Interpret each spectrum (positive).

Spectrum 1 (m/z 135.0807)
59.050 3
67.055 2
73.065 2
74.024 2
79.054 14 C6H7+ (C3H4O lost)
81.070 4
91.054 40 C7H7+ (C2H4O lost)
92.058 3
93.057 4
93.070 13 C7H9+ (C2H2O lost)
94.065 15
95.049 2
95.086 4
105.070 9 C8H9+ (CH2O lost)
107.049 27 C7H7O+ (C2H4 lost)
107.086 40 C8H11+ (CO lost)
108.053 3
108.081 7
108.089 5
109.065 8 C7H9O+ (C2H2 lost)
115.054 10
117.070 13 C9H9+ (H2O lost)
118.065 100
119.049 3
119.068 3
133.065 2
135.081 62 precursor
-> Ion formula C9H11O+; adduct and structure open. May be an in-source fragment. Observed at 3.1 min.

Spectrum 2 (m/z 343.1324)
86.096 16 C5H12N+
115.021 4
124.076 5 C7H10NO+
126.055 8 C6H8NO2+
132.102 3
138.055 3
156.048 4
166.032 2
184.043 100 C8H10NO2S+
185.047 9
186.039 2
202.084 2
212.038 2
297.127 12 C14H21N2O3S+ (CH2O2 lost)
325.122 3
343.132 42 precursor
-> Best ion formula, uncertain: C15H23N2O5S+. Observed at 3.2 min.

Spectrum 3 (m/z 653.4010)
73.029 4
84.044 10 C4H6NO+
87.044 3
89.060 11
96.044 2
98.060 4 C5H8NO+
126.055 49 C6H8NO2+
127.059 3
133.086 5
138.055 100 C7H8NO2+
139.058 8
144.066 20 C6H10NO3+
168.066 33 C8H10NO3+
169.069 3
177.112 2
186.076 33 C8H12NO4+
187.080 2
204.087 90 C8H14NO5+
205.090 7
222.097 3
-> Tentatively CC(=O)NC1C(OC2CCC3(C)C(C2)CC(O)C2C3CCC3(C)C(C(C)CCC(=O)NCC(=O)O)CCC23)OC(CO)C(O)C1O or a related isomer (C34H56N2O10, [M+H]+). Likely class: Steroids and steroid derivatives. Observed at 3.5 min.
Ranked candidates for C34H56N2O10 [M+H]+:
  CC(=O)NC1C(OC2CC3CC(O)CCC3(C)C3CCC4(C)C(C(C)CCC(=O)NCC(=O)O)CCC4C23)OC(CO)C(O)C1O: 0.30
  CC(=O)NC1C(OC2CCC3(C)C(C2)CC(O)C2C3CCC3(C)C(C(C)CCC(=O)NCC(=O)O)CCC23)OC(CO)C(O)C1O: 0.20
  not listed: 0.50

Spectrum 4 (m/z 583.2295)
70.065 11 C4H8N+
73.029 32 C3H5O2+
80.055 20
85.028 16 C4H5O2+
86.096 17 C5H12N+
87.044 15 C4H7O2+
89.060 85 C4H9O2+
95.049 12 C6H7O+
100.076 84 C5H10NO+
102.068 15
133.086 36 C6H13O3+
151.075 11 C9H11O2+
161.133 11 C12H17+
180.102 25 C10H14NO2+
184.075 11 C12H10NO+
194.097 19 C14H12N+
195.138 11 C12H19O2+
196.076 16 C13H10NO+
206.118 19 C12H16NO2+
222.091 100 C15H12NO+
223.095 14
224.128 59 C12H18NO3+
277.216 14 C18H29O2+
283.144 29 C17H19N2O2+
353.177 11 C25H23NO+•
407.197 56 C24H27N2O4+
408.200 18
583.228 11 precursor
-> Tentatively COc1ccccc1OCCNCC(COc1cccc2[nH]c3ccccc3c12)OC1OC(C(=O)O)C(O)C(O)C1O or a related isomer (C30H34N2O10, [M+H]+). Observed at 3.5 min.
Ranked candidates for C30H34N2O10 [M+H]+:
  COc1ccccc1OCCNCC(COc1cccc2[nH]c3ccccc3c12)OC1OC(C(=O)O)C(O)C(O)C1O: 0.59
  COc1ccccc1OCCN(CC(O)COc1cccc2[nH]c3ccccc3c12)C1OC(C(=O)O)C(O)C(O)C1O: 0.03
  not listed: 0.38

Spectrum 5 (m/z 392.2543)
57.070 2
71.086 3
86.097 100 C5H12N+
87.100 6
120.081 21 C8H10N+
149.023 22 C8H5O3+
150.027 4
166.086 4
180.102 2
199.181 42 C11H23N2O+
200.184 5
227.175 19 C12H23N2O2+
233.165 10 C14H21N2O+
261.160 4
279.170 11 C15H23N2O3+
-> Tentatively Leu-Leu-Phe, CC(C)CC(N)C(=O)NC(CC(C)C)C(=O)NC(Cc1ccccc1)C(=O)O or a related isomer (C21H33N3O4, [M+H]+). Observed at 3.0 min.
Ranked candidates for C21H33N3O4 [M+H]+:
  Leu-Leu-Phe, CC(C)CC(N)C(=O)NC(CC(C)C)C(=O)NC(Cc1ccccc1)C(=O)O: 0.23
  Leu-Ile-Phe, CCC(C)C(NC(=O)C(N)CC(C)C)C(=O)NC(Cc1ccccc1)C(=O)O: 0.10
  Ile-Leu-Phe, CCC(C)C(N)C(=O)NC(CC(C)C)C(=O)NC(Cc1ccccc1)C(=O)O: 0.06
  Ile-Ile-Phe, CCC(C)C(N)C(=O)NC(C(=O)NC(Cc1ccccc1)C(=O)O)C(C)CC: 0.06
  not listed: 0.55

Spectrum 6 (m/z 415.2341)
70.065 27 C4H8N+
72.081 54 C4H10N+
84.081 17 C5H10N+
86.097 83 C5H12N+
87.100 7
116.071 66 C5H10NO2+
120.081 10 C8H10N+
130.065 18 C9H8N+
132.102 8 C6H14NO2+
141.102 16 C7H13N2O+
143.118 11 C7H15N2O+
144.081 7 C10H10N+
157.134 31 C8H17N2O+
159.092 29 C10H11N2+
185.129 25 C9H17N2O2+
185.165 10 C10H21N2O+
187.087 25 C11H11N2O+
200.144 19 C14H18N+
210.129 7 C15H16N+
227.154 9 C15H19N2+
231.170 17 C11H23N2O3+
255.149 34 C16H19N2O+
256.153 7
268.127 13
272.176 100 C16H22N3O+
273.179 17
284.197 8 C14H26N3O3+
300.171 23 C17H22N3O2+
-> Tentatively CCC(C)C(NC(=O)C(N)Cc1c[nH]c2ccccc12)C(=O)N1CCCC1C(=O)O or a related isomer (C22H30N4O4, [M+H]+). Likely class: Carboxylic acids and derivatives. Observed at 2.8 min.
Ranked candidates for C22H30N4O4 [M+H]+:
  CCC(C)C(NC(=O)C(N)Cc1c[nH]c2ccccc12)C(=O)N1CCCC1C(=O)O: 0.12
  CC(C)CC(NC(=O)C(N)Cc1c[nH]c2ccccc12)C(=O)N1CCCC1C(=O)O: 0.05
  not listed: 0.83

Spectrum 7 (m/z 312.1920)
60.081 12 C3H10N+
70.065 27 C4H8N+
72.081 12 C4H10N+
73.029 23 C3H5O2+
80.055 16
81.070 14 C6H9+
84.081 12 C5H10N+
85.029 90 C4H5O2+
85.065 67 C5H9O+
86.097 29 C5H12N+
89.060 85
93.070 12 C7H9+
99.044 16 C5H7O2+
107.086 31 C8H11+
109.101 12 C8H13+
114.066 26 C4H8N3O+
120.081 23 C8H10N+
121.101 13 C9H13+
123.081 10 C8H11O+
125.096 32 C8H13O+
127.112 13 C8H15O+
133.086 46
149.096 14 C10H13O+
177.112 17
209.117 17 C12H17O3+
280.166 91 C14H22N3O3+ (CH4O lost)
281.170 13
312.192 100 precursor
-> Best ion formula, uncertain: C15H26N3O4+. This ion alone may not settle the call. Observed at 2.8 min.

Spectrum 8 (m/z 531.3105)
89.060 14
93.070 13 C7H9+
95.086 12 C7H11+
109.101 11 C8H13+
121.101 12 C9H13+
126.022 64 C2H8NO3S+
162.112 22 C7H16NO3+
180.102 30 C10H14NO2+
183.117 11 C14H15+
199.148 20 C15H19+
208.064 15 C7H14NO4S+
209.133 19
227.143 37 C16H19O+
235.148 30
253.158 24
294.136 35
317.226 46
318.230 12
335.237 100
336.241 29
345.145 15
353.247 24
354.251 11
418.212 13 C19H34N2O6S+•
460.252 25 C26H38NO4S+ (H9NO3 lost)
478.262 28 C26H40NO5S+ (2 H2O + NH3 lost)
496.272 27 C26H42NO6S+ (H2O + NH3 lost)
497.276 13
-> [M+NH4]+ of C26H43NO7S; best candidate, uncertain: 7-oxo-taurodeoxycholate, CC(CCC(=O)NCCS(=O)(=O)O)C1CCC2C3C(=O)CC4CC(O)CCC4(C)C3CC(O)C12C. Observed at 3.5 min.
Ranked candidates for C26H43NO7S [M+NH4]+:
  7-oxo-taurodeoxycholate, CC(CCC(=O)NCCS(=O)(=O)O)C1CCC2C3C(=O)CC4CC(O)CCC4(C)C3CC(O)C12C: 0.56
  not listed: 0.44

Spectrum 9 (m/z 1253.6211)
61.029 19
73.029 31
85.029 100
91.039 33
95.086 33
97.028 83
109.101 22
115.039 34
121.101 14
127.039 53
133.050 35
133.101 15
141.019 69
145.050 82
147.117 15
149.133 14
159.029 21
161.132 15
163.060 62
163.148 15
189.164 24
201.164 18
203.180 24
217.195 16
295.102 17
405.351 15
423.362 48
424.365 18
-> Small ions: 163.148 C12H19+, 163.060 C6H11O5+, 161.132 C12H17+, 159.029 C6H7O5+, 149.133 C11H17+, 147.117 C11H15+, 145.050 C6H9O4+, 141.019 C6H5O4+, 133.101 C10H13+, 133.050 C5H9O4+, 127.039 C6H7O3+, 121.101 C9H13+, 115.039 C5H7O3+, 109.101 C8H13+, 97.028 C5H5O2+, 95.086 C7H11+, 91.039 C3H7O3+, 85.029 C4H5O2+, 73.029 C3H5O2+, 61.029 C2H5O2+. No confident formula. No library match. Observed at 3.3 min.

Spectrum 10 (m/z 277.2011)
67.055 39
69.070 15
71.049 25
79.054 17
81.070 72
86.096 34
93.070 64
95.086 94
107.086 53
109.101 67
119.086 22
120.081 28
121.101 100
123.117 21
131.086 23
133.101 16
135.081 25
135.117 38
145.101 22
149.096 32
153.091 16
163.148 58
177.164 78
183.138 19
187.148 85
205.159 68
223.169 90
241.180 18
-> Losses from the precursor: 2 H2O to 241.180, 3 H2O to 223.169. Small ions: 120.081 C8H10N+, 86.096 C5H12N+, 71.049 C4H7O+, 69.070 C5H9+, 67.055 C5H7+. No confident formula. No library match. Observed at 3.0 min.

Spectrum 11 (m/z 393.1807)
56.050 11 C3H6N+
68.050 6 C4H6N+
74.060 5 C3H8NO+
82.065 5 C5H8N+
83.073 3
84.081 3
86.060 7 C4H8NO+
100.076 65 C5H10NO+
125.096 4 C8H13O+
137.060 6 C8H9O2+
149.023 8 C8H5O3+
150.027 6
166.086 28 C9H12NO2+
183.068 9
184.076 11 C12H10NO+
192.102 12 C11H14NO2+
194.097 16 C14H12N+
196.076 14 C13H10NO+
210.092 6 C14H12NO+
210.113 86 C11H16NO3+
211.116 12
222.091 54 C15H12NO+
223.095 11
268.118 3
283.144 11 C17H19N2O2+
338.256 5
356.266 9
393.181 100 precursor
-> [M+H]+ of C23H24N2O4; best candidate, uncertain: Oc1ccccc1OCCNCC(O)COc1cccc2[nH]c3ccccc3c12. Likely class: Indoles and derivatives. Observed at 3.5 min.
Ranked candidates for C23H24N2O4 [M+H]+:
  Oc1ccccc1OCCNCC(O)COc1cccc2[nH]c3ccccc3c12: 0.70
  not listed: 0.30

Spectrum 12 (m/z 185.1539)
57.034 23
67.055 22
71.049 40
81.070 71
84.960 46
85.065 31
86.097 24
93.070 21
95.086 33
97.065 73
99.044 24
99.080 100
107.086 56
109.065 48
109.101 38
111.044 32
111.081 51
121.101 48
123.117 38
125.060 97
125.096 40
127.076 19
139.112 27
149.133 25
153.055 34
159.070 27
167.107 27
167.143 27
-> Losses from the precursor: H2O to 167.143, 2 H2O to 149.133, C2H6O to 139.112. Small ions: 167.143 C11H19O+, 139.112 C9H15O+, 127.076 C7H11O2+, 125.096 C8H13O+, 123.117 C9H15+, 111.081 C7H11O+, 109.101 C8H13+, 99.080 C6H11O+, 99.044 C5H7O2+, 97.065 C6H9O+, 95.086 C7H11+, 85.065 C5H9O+, 81.070 C6H9+, 71.049 C4H7O+, 67.055 C5H7+, 57.034 C3H5O+. No confident formula. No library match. Observed at 3.1 min.

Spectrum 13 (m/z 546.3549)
70.065 7 C4H8N+
76.040 10 C2H6NO2+
81.070 11 C6H9+
84.081 5 C5H10N+
85.028 14 C4H5O2+
86.096 7 C5H12N+
91.887 6
91.890 6
93.070 6 C7H9+
95.086 5 C7H11+
99.044 5 C5H7O2+
107.085 8 C8H11+
109.101 8 C8H13+
110.071 69 C5H8N3+
116.071 8 C5H10NO2+
121.102 9 C9H13+
125.096 7 C8H13O+
133.101 8 C10H13+
135.081 6 C9H11O+
145.101 7 C11H13+
147.117 5 C11H15+
156.077 100 C6H10N3O2+
166.086 6 C9H12NO2+
180.102 10 C10H14NO2+
209.132 6 C16H17+
337.253 10 C24H33O+
412.284 7 C26H38NO3+
546.353 8 precursor
-> Tentatively His-CA, CC(CCC(=O)NC(Cc1cnc[nH]1)C(=O)O)C1CCC2C3C(O)CC4CC(O)CCC4(C)C3CC(O)C12C or a related isomer (C30H47N3O6, [M+H]+). Likely class: Steroids and steroid derivatives. Observed at 3.5 min.

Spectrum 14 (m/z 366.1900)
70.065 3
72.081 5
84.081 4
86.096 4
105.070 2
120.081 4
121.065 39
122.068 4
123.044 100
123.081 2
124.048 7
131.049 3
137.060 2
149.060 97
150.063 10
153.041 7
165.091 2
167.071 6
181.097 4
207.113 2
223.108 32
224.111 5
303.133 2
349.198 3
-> Small ions: 123.044 C7H7O2+, 121.065 C8H9O+, 72.081 C4H10N+. No confident formula. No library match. Observed at 3.1 min.

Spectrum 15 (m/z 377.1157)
81.070 4
83.049 3
86.097 5 C5H12N+
93.070 5 C7H9+
97.065 4 C6H9O+
99.044 4
109.065 4 C7H9O+
109.101 4 C8H13+
116.071 3
119.086 5 C9H11+
120.081 16 C8H10N+
124.076 8 C7H10NO+
126.055 6 C6H8NO2+
127.076 8 C7H11O2+
138.055 4 C7H8NO2+
147.081 5 C10H11O+
156.048 5 C7H10NOS+
165.091 14 C10H13O2+
166.086 5 C9H12NO2+
184.043 100 C8H10NO2S+
185.047 9
245.048 25 C10H13O5S+
246.051 5
252.123 5 C13H18NO4+
261.148 10 C16H21O3+
331.111 5 C17H19N2O3S+ (CH2O2 lost)
341.105 4
377.117 33 precursor
-> Ion C18H21N2O5S+, likely [M+H]+ of C18H20N2O5S; structure open. This scan alone may not settle the call. Observed at 3.4 min.

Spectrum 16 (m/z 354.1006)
81.070 22 C6H9+
86.097 21 C5H12N+
93.070 17 C7H9+
95.086 19 C7H11+
105.070 24 C8H9+
107.086 30 C8H11+
109.101 12 C8H13+
112.076 12 C6H10NO+
119.086 20 C9H11+
121.101 17 C9H13+
131.086 12 C10H11+
133.101 22 C10H13+
135.117 11 C10H15+
145.101 27 C11H13+
147.117 19 C11H15+
157.101 13 C12H13+
159.117 22 C12H15+
161.133 11 C12H17+
173.133 12 C13H17+
180.048 13 C9H10NOS+
189.055 80 C11H9O3+
198.059 15 C9H12NO2S+
213.164 25
241.195 16
274.144 100 C16H20NO3+ (SO3 lost)
275.147 17
337.253 17
354.101 36 precursor
-> Best ion formula, uncertain: C16H20NO6S+. Observed at 3.5 min.

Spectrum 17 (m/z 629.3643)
70.065 78 C4H8N+
72.081 41 C4H10N+
74.060 10 C3H8NO+
84.044 8 C4H6NO+
84.081 31 C5H10N+
86.097 100 C5H12N+
110.071 8 C5H8N3+
116.071 14 C5H10NO2+
120.081 22 C8H10N+
129.102 10 C6H13N2O+
130.086 7 C6H12NO2+
167.070 10 C9H11O3+
171.113 7 C8H15N2O2+
173.129 6 C8H17N2O2+
180.102 6 C10H14NO2+
182.081 6 C9H12NO3+
185.165 8 C10H21N2O+
187.108 9 C8H15N2O3+
197.129 6 C10H17N2O2+
201.124 19 C9H17N2O3+
205.048 15
213.087 7 C9H13N2O4+
229.118 10
229.154 19 C11H21N2O3+
288.119 10 C11H18N3O6+
389.252 11
532.313 8
629.365 9 precursor
-> Tentatively CC(C)C(NC(=O)C1CCCN1)C(=O)NC(C(=O)NC(C(=O)N1CCCC1C(=O)N1CCCC1C(=O)O)C(C)C)C(C)C or a related isomer (C30H50N6O7, [M+Na]+). This ion alone may not settle the call. Observed at 2.8 min.

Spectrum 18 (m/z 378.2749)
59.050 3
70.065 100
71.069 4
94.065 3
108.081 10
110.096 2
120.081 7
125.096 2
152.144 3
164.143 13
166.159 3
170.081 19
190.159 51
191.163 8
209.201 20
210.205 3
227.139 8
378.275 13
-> Tentative formulas, best first: C21H36N3O3+ (93% of fragment height). The first would be C21H35N3O3 as [M+H]+. Assuming C21H36N3O3+: assigned ions: 227.139 C11H19N2O3+, 209.201 C13H25N2+, 190.159 C13H20N+, 170.081 C8H12NO3+, 164.143 C11H18N+, 120.081 C8H10N+, 108.081 C7H10N+, 70.065 C4H8N+. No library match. Observed at 3.5 min.

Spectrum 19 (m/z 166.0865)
79.054 3
84.960 56
85.065 2
93.070 3
95.049 2
102.970 8
103.054 2
105.034 98 C7H5O+ (C2H7NO lost)
106.037 3
107.049 2
107.086 5 C8H11+ (CHNO2 lost)
109.065 4 C7H9O+ (C2H3NO lost)
111.044 4
120.081 100 C8H10N+ phenylalanine immonium
120.981 2
121.084 10
121.101 4
123.044 3
123.081 3
125.986 3
131.049 3
143.997 2
149.060 4 C9H9O2+ (NH3 lost)
149.096 3
166.086 5 precursor
-> [M+H]+ of C9H11NO2, probably Phenylalanine, NC(Cc1ccccc1)C(=O)O. Observed at 3.0 min.
Ranked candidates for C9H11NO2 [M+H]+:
  Phenylalanine, NC(Cc1ccccc1)C(=O)O: 0.89
  not listed: 0.11

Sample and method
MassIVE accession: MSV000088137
